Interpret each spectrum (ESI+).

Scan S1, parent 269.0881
(137.0454,100) = C5H5N4O+ from *n1cnc2c(=O)nc[nH]c21;(241.0678,4)
Identity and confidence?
[M+H]+ of C10H12N4O5, probably Inosine, O=c1nc[nH]c2c1ncn2C1OC(CO)C(O)C1O. (p = 0.74) The spectrum may be mixed. tR 209 s. CE 35.
Candidates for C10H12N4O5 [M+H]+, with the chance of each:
Inosine, O=c1nc[nH]c2c1ncn2C1OC(CO)C(O)C1O 74%
Allopurinol riboside, OCC1OC(n2ncc3c(O)ncnc32)C(O)C1O 13%
other 13%

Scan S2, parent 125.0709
(41.0384,13) = C3H5+ (C3H4N2O lost);(42.0336,26) = C2H4N+ (C4H5NO lost);(43.0177,4);(56.0492,12) = C3H6N+ (C3H3NO lost);(57.0696,52) = C4H9+ (C2N2O lost);(68.0491,3);(69.0444,100) = C3H5N2+ (C3H4O lost);(81.0444,34) = C4H5N2+ (C2H4O lost);(83.0600,6) = C4H7N2+ (C2H2O lost);(84.0441,12) = C4H6NO+ (C2H3N lost);(84.0635,3);(95.0600,20) = C5H7N2+ (CH2O lost);(96.0678,78);(97.0757,37) = C5H9N2+ (CO lost);(107.0600,5) = C6H7N2+ (H2O lost);(109.0756,51);(110.0835,53);(125.0706,40) = C6H9N2O+ (precursor)
What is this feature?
Likely formula C6H8N2O ([M+H]+, ion C6H9N2O+). (p = 0.82) The spectrum may be mixed. tR 208 s. CE 35.
Candidates, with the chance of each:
Cn1cnc(CC=O)c1 as [M+H]+ 9%
1-(1H-imidazol-3-ium-3-yl)propan-2-one, CC(=O)C[n+]1cc[nH]c1 as [M+H]+ 7%
other 84%

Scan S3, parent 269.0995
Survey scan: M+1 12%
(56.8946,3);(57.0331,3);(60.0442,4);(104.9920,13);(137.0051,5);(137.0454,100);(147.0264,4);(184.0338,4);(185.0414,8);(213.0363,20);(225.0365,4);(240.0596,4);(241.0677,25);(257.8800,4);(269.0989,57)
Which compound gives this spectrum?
Best ion formula, uncertain: C17H17OS+. A better scan would help confirm this. Some main peaks are unassigned, so the spectrum may be mixed. tR 201 s. CE 35.

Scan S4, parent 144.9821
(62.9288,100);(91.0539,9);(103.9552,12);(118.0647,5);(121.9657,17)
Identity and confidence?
Likely inorganic or metal-containing ion. (p = 0.80). tR 207 s. CE 35.

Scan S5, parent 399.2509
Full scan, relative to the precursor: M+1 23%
(55.0540,44) = C4H7+;(57.0697,81) = C4H9+;(59.0489,8) = C3H7O+;(73.0282,4);(83.0853,32) = C6H11+;(85.0281,5) = C4H5O2+;(87.0439,4);(98.9839,22) = H4O4P+;(101.0958,20) = C6H13O+;(124.9996,7) = C2H6O4P+;(143.0103,14) = C2H8O5P+;(199.0728,100) = C6H16O5P+;(299.1622,31);(399.2495,3) = C18H40O7P+ (precursor)
What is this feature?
[M+H]+ of C18H39O7P; best candidate, uncertain: Tri(butoxyethyl)phosphate, CCCCOCCOP(=O)(OCCOCCCC)OCCOCCCC. (p = 0.55). tR 203 s. CE 35.
Candidates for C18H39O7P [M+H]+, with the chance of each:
Tri(butoxyethyl)phosphate, CCCCOCCOP(=O)(OCCOCCCC)OCCOCCCC 55%
other 45%

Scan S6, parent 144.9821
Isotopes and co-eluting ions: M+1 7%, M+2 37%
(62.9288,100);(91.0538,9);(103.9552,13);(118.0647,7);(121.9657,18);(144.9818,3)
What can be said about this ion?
Likely inorganic or metal-containing ion. (p = 0.80). tR 212 s. CE 35.

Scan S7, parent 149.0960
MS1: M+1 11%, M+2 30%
(41.0384,14) = C3H5+;(45.9546,3);(65.0383,8) = C5H5+ (C5H8O lost);(77.0382,10) = C6H5+ (C4H8O lost);(78.0461,9);(79.0540,7) = C6H7+ (C4H6O lost);(91.0539,50) = C7H7+ (C3H6O lost);(93.0523,4);(93.0696,8) = C7H9+ (C3H4O lost);(94.0410,12) = C6H6O+•;(95.0488,19) = C6H7O+ (C4H6 lost);(104.0491,100);(105.0332,10) = C7H5O+ (C3H8 lost);(109.0644,21) = C7H9O+ (C3H4 lost);(121.0644,88) = C8H9O+ (C2H4 lost);(131.0599,32);(132.0439,25);(149.0957,44) = C10H13O+ (precursor)
What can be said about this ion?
Composition C10H13O+; not identified further. (p = 1.00). tR 205 s. CE 35.
Candidates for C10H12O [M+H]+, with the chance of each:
Anethole, CC=Cc1ccc(OC)cc1 29%
other 71%

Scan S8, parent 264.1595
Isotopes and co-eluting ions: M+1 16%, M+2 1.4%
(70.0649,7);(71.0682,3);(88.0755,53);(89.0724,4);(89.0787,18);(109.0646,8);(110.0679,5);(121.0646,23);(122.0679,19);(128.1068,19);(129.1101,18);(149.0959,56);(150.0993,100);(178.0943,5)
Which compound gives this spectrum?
Likely formula C15H21NO3 ([M+H]+, ion C15H22NO3+). Some main peaks are unassigned, so the spectrum may be mixed. tR 204 s. CE 35.

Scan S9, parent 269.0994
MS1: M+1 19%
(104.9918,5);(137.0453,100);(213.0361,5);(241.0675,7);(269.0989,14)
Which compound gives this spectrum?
Best ion formula, uncertain: C17H17OS+. A better scan would help confirm this. Some main peaks are unassigned, so the spectrum may be mixed. tR 206 s. CE 35.

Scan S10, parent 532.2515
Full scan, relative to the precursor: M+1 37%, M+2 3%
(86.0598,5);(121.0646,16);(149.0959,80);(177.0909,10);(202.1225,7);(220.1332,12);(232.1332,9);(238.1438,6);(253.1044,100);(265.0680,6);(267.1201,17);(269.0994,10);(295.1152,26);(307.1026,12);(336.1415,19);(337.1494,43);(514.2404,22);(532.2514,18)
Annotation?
Small ions: 149.0959 C10H13O+, 121.0646 C8H9O+. No formula scored well. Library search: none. tR 211 s. CE 35.

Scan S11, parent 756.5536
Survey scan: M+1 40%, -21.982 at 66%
(86.0961,12) = C5H12N+;(124.9995,8) = C2H6O4P+;(184.0731,100) = C5H15NO4P+;(756.5541,3) = C42H79NO8P+ (precursor)
Which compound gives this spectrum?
Likely formula C42H78NO8P ([M+H]+, ion C42H79NO8P+). Likely class: Glycerophospholipids. (p = 0.93). tR 207 s. CE 35.

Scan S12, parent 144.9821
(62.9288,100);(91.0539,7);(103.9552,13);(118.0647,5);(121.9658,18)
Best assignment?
Likely inorganic or metal-containing ion. (p = 0.80). tR 201 s. CE 35.

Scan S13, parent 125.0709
(41.0384,10) = C3H5+ (C3H4N2O lost);(42.0337,20) = C2H4N+ (C4H5NO lost);(43.0178,3);(56.0492,10) = C3H6N+ (C3H3NO lost);(57.0697,44) = C4H9+ (C2N2O lost);(69.0445,100) = C3H5N2+ (C3H4O lost);(81.0444,30) = C4H5N2+ (C2H4O lost);(83.0601,5) = C4H7N2+ (C2H2O lost);(84.0441,10) = C4H6NO+ (C2H3N lost);(95.0600,19) = C5H7N2+ (CH2O lost);(96.0679,61);(97.0757,31) = C5H9N2+ (CO lost);(107.0602,4) = C6H7N2+ (H2O lost);(109.0757,46);(110.0835,50);(125.0706,36) = C6H9N2O+ (precursor)
Which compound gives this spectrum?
Likely formula C6H8N2O ([M+H]+, ion C6H9N2O+). (p = 0.82) The spectrum may be mixed. tR 202 s. CE 35.
Candidates, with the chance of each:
Cn1cnc(CC=O)c1 as [M+H]+ 9%
1-(1H-imidazol-3-ium-3-yl)propan-2-one, CC(=O)C[n+]1cc[nH]c1 as [M+H]+ 7%
other 84%

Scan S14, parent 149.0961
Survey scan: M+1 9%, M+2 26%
(41.0384,20) = C3H5+;(65.0384,10) = C5H5+ (C5H8O lost);(77.0382,16) = C6H5+ (C4H8O lost);(78.0461,8);(79.0540,7) = C6H7+ (C4H6O lost);(91.0539,61) = C7H7+ (C3H6O lost);(93.0695,9) = C7H9+ (C3H4O lost);(94.0410,17) = C6H6O+•;(95.0489,25) = C6H7O+ (C4H6 lost);(104.0491,100);(105.0334,6) = C7H5O+ (C3H8 lost);(105.0446,5);(107.0487,5) = C7H7O+ (C3H6 lost);(109.0644,35) = C7H9O+ (C3H4 lost);(121.0644,99) = C8H9O+ (C2H4 lost);(131.0601,27);(132.0439,29);(149.0958,47) = C10H13O+ (precursor)
Identity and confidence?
Composition C10H13O+; not identified further. (p = 1.00). tR 210 s. CE 35.
Candidates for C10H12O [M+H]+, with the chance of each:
Anethole, CC=Cc1ccc(OC)cc1 29%
other 71%

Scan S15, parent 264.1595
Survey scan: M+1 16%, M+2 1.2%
(70.0649,8) = C4H8N+;(71.0683,4);(88.0754,56) = C4H10NO+;(89.0788,20);(109.0647,7) = C7H9O+;(110.0681,5);(121.0646,25) = C8H9O+;(122.0679,22);(128.1067,22) = C7H14NO+;(129.1101,18);(149.0959,60) = C10H13O+;(150.0993,100)
Identity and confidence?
Likely formula C15H21NO3 ([M+H]+, ion C15H22NO3+). (p = 0.96). tR 212 s. CE 35.
Candidates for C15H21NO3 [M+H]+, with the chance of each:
1-(4-methoxyphenyl)-2-methyl-2-morpholin-4-ylpropan-1-one, COc1ccc(C(=O)C(C)(C)N2CCOCC2)cc1 27%
1-(3-methoxyphenyl)-2-methyl-2-morpholin-4-ylpropan-1-one, COc1cccc(C(=O)C(C)(C)N2CCOCC2)c1 5%
2-(4-methoxyphenyl)-2-methyl-1-morpholin-4-ylpropan-1-one, COc1ccc(C(C)(C)C(=O)N2CCOCC2)cc1 4%
other 64%

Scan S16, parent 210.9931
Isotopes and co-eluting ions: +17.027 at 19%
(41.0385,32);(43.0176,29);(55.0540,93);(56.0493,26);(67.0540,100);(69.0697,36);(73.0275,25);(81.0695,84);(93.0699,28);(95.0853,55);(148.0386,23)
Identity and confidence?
No formula scored well. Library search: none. tR 208 s. CE 35.

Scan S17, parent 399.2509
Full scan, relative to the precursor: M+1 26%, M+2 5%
(55.0540,47) = C4H7+;(57.0696,93) = C4H9+;(59.0489,6) = C3H7O+;(73.0282,5) = C3H5O2+;(83.0853,38) = C6H11+;(85.0282,7) = C4H5O2+;(98.9839,23) = H4O4P+;(101.0958,21) = C6H13O+;(124.9995,6) = C2H6O4P+;(143.0102,12) = C2H8O5P+;(199.0728,100) = C6H16O5P+;(299.1620,31);(399.2513,5) = C18H40O7P+ (precursor)
What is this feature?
[M+H]+ of C18H39O7P; best candidate, uncertain: Tri(butoxyethyl)phosphate, CCCCOCCOP(=O)(OCCOCCCC)OCCOCCCC. Likely class: Organic phosphoric acids and derivatives. (p = 0.55). tR 208 s. CE 35.
Candidates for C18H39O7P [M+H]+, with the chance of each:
Tri(butoxyethyl)phosphate, CCCCOCCOP(=O)(OCCOCCCC)OCCOCCCC 55%
other 45%

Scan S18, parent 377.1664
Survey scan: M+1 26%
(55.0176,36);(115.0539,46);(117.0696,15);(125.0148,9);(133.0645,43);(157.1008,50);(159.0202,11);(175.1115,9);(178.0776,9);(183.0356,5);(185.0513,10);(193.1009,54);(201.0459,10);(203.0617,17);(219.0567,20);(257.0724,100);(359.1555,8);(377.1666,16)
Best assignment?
Best ion formula, uncertain: C24H26O2P+. tR 209 s. CE 35.

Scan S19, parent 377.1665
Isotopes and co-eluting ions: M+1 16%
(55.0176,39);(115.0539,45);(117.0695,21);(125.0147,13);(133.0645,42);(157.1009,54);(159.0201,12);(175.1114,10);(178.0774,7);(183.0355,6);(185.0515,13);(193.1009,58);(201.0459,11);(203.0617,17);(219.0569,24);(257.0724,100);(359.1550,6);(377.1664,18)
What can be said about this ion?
Best ion formula, uncertain: C24H26O2P+. tR 201 s. CE 35.

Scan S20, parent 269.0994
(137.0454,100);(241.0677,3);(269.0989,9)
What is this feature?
Composition C17H17OS+; not identified further. A better scan would help confirm this. Some main peaks are unassigned, so the spectrum may be mixed. The spectrum may be mixed. tR 211 s. CE 35.

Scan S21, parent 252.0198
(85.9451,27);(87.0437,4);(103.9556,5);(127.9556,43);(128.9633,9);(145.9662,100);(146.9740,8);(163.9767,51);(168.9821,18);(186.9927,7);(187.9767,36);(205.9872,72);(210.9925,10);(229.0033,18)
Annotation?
Likely inorganic or metal-containing ion. (p = 0.80). tR 208 s. CE 35.

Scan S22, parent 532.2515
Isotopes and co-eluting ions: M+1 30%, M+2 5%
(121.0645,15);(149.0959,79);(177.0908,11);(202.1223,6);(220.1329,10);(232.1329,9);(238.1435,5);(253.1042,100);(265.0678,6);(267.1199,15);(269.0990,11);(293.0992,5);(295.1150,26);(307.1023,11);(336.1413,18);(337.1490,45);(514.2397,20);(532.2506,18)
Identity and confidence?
Neutral losses: H2O to 514.2397. Candidate ion formulas, none certain: C26H39NNaO9+ (100% of fragment height). Top candidate: [M+Na]+ of C26H39NO9. Under C26H39NNaO9+: peaks explained: 514.2397 C26H37NNaO8+, 337.1490 C14H25O9+, 336.1413 C15H23NNaO6+, 295.1150 C13H20NaO6+, 293.0992 C13H18NaO6+, 269.0990 C11H18NaO6+, 267.1199 C12H20NaO5+, 265.0678 C11H14NaO6+, 253.1042 C11H18NaO5+, 238.1435 C13H20NO3+, 232.1329 C14H18NO2+, 220.1329 C13H18NO2+, 202.1223 C13H16NO+, 177.0908 C11H13O2+, 149.0959 C10H13O+, 121.0645 C8H9O+. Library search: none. tR 206 s. CE 35.

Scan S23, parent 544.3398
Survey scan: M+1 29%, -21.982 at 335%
(86.0963,17) = C5H12N+;(104.1068,45) = C5H14NO+;(124.9997,9) = C2H6O4P+;(184.0732,100) = C5H15NO4P+;(544.3385,8) = C28H51NO7P+ (precursor)
Identity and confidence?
Tentatively the lipid LPC 20:4 (C28H50NO7P, [M+H]+). (p = 0.54). tR 209 s. CE 35.

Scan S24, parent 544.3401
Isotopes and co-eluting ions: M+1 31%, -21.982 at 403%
(86.0963,18) = C5H12N+;(104.1069,46) = C5H14NO+;(124.9997,9) = C2H6O4P+;(184.0734,100) = C5H15NO4P+;(544.3394,7) = C28H51NO7P+ (precursor)
Identity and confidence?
Tentatively the lipid LPC 20:4 (C28H50NO7P, [M+H]+). (p = 0.54). tR 204 s. CE 35.

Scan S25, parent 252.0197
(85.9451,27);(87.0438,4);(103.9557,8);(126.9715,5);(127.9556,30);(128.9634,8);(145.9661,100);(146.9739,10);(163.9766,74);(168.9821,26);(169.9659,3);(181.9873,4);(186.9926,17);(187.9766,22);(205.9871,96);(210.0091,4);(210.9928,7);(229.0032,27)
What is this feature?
Likely inorganic or metal-containing ion. (p = 0.80). tR 203 s. CE 35.

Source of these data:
Organism or sample type: Homo sapiens
Instrument: Thermo Orbitrap Fusion Lumos Tribrid
Study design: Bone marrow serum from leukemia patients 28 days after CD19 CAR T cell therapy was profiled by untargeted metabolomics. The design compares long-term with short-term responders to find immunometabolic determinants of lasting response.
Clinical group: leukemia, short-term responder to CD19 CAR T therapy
Material: bone marrow serum
Method: HILIC positive
Time: day 28 after CAR T infusion
Treatment: CD19 CAR T cell therapy
Project: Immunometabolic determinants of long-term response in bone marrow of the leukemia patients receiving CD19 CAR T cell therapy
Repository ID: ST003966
